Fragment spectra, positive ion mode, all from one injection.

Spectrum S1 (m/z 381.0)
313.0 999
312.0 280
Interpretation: Reads as inorganic or metal-containing ion. A better scan would help confirm this. RT 1859 s. CE 35.

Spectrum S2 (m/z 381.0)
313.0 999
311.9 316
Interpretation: Reads as inorganic or metal-containing ion. A better scan would help confirm this. RT 1840 s. CE 35.

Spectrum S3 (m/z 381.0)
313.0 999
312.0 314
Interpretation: Reads as inorganic or metal-containing ion. A better scan would help confirm this. RT 1853 s. CE 35.

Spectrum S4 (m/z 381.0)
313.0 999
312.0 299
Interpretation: Reads as inorganic or metal-containing ion. A better scan would help confirm this. RT 1861 s. CE 35.

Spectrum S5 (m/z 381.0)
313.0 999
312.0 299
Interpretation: Reads as inorganic or metal-containing ion. A better scan would help confirm this. RT 1892 s. CE 35.

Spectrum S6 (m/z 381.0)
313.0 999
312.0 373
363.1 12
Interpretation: Reads as inorganic or metal-containing ion. A better scan would help confirm this. RT 1876 s. CE 35.

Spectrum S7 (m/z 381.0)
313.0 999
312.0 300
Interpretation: Reads as inorganic or metal-containing ion. A better scan would help confirm this. RT 1842 s. CE 35.

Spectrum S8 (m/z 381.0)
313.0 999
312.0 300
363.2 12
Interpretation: Reads as inorganic or metal-containing ion. RT 1796 s. CE 35.

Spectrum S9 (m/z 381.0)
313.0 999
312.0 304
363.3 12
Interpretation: Reads as inorganic or metal-containing ion. A better scan would help confirm this. RT 1865 s. CE 35.

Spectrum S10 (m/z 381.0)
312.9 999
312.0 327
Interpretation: Reads as inorganic or metal-containing ion. A better scan would help confirm this. RT 1806 s. CE 35.

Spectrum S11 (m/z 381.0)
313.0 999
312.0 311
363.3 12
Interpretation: Reads as inorganic or metal-containing ion. A better scan would help confirm this. RT 1804 s. CE 35.

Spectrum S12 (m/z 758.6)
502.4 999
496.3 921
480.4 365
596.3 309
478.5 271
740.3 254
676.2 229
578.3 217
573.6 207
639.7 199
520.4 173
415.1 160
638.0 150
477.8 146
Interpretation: Ion formula probably C42H81NO8P+. A better scan would help confirm this. RT 1835 s. CE 35.

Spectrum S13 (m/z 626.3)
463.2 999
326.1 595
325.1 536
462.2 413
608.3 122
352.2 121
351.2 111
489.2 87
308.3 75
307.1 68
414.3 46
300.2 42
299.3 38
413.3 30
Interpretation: [M+H]+ of C36H36N2O8; a weak lead is Grossamide or its isomer, COc1cc(C2Oc3c(OC)cc(C=CC(=O)NCCc4ccc(O)cc4)cc3C2C(=O)NCCc2ccc(O)cc2)ccc1O or something close to it. What was isolated is the M+1 isotope of that ion. RT 1795 s. CE 35.

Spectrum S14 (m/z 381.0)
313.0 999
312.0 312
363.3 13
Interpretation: Reads as inorganic or metal-containing ion. A better scan would help confirm this. RT 1896 s. CE 35.

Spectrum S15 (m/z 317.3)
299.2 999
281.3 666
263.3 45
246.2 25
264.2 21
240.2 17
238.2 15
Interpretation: Ion formula probably C18H38NO3+. What was isolated is the M+1 isotope of that ion. RT 1821 s. CE 35.

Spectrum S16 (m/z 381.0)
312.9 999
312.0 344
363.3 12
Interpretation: Reads as inorganic or metal-containing ion. A better scan would help confirm this. RT 1856 s. CE 35.

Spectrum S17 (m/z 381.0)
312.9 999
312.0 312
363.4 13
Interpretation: Reads as inorganic or metal-containing ion. A better scan would help confirm this. RT 1883 s. CE 35.

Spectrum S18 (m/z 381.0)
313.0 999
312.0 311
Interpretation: Reads as inorganic or metal-containing ion. A better scan would help confirm this. RT 1890 s. CE 35.

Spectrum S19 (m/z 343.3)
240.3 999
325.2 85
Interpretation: Composition C19H39N2O3+; not identified further. A better scan would help confirm this. RT 1852 s. CE 35.

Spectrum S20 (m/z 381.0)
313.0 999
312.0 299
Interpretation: Reads as inorganic or metal-containing ion. A better scan would help confirm this. RT 1888 s. CE 35.

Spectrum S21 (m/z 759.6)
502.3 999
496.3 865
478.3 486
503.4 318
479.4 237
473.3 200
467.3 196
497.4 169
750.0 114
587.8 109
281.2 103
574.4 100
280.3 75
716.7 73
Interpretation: Ion formula probably C42H81NO8P+. What was isolated is the M+1 isotope of that ion. RT 1867 s. CE 35.

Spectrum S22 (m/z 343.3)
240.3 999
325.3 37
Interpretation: Composition C19H39N2O3+; not identified further. A better scan would help confirm this. RT 1850 s. CE 35.

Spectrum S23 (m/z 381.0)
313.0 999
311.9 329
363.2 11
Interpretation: Reads as inorganic or metal-containing ion. RT 1874 s. CE 35.

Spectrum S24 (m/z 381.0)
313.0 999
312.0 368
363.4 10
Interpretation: Reads as inorganic or metal-containing ion. A better scan would help confirm this. RT 1872 s. CE 35.

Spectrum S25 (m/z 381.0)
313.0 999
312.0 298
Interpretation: Reads as inorganic or metal-containing ion. A better scan would help confirm this. RT 1849 s. CE 35.

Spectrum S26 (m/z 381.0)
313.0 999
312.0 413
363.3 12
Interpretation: Reads as inorganic or metal-containing ion. A better scan would help confirm this. RT 1863 s. CE 35.

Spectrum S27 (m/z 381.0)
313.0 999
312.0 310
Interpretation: Reads as inorganic or metal-containing ion. A better scan would help confirm this. RT 1897 s. CE 35.

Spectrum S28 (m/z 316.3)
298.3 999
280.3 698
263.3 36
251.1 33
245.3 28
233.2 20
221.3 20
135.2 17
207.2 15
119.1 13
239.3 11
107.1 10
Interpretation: Ion formula probably C18H38NO3+. A better scan would help confirm this. RT 1821 s. CE 35.

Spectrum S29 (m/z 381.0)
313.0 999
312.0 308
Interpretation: Reads as inorganic or metal-containing ion. A better scan would help confirm this. RT 1802 s. CE 35.

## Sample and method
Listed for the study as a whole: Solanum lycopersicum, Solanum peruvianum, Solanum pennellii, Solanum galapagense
MS platform: LTQ-FT (Thermo Fisher Scientific)
This injection: tissue: fruit; organism: Solanum peruvianum; cultivar: LA3858
Title: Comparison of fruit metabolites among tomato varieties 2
